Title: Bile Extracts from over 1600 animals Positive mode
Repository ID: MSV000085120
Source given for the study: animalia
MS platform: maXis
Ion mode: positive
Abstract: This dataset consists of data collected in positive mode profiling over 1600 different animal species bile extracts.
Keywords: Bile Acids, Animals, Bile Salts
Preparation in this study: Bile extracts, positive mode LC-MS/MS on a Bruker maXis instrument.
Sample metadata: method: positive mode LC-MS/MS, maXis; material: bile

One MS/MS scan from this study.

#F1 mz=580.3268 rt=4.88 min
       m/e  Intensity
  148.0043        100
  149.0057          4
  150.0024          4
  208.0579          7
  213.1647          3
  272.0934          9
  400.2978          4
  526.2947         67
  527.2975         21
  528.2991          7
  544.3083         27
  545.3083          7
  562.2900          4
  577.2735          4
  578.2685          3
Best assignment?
Composition C29H51NNaO7S+; not identified further. This scan alone may not settle the call. Confidence 0.95.
Peak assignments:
150.0024: C3H4NO6+
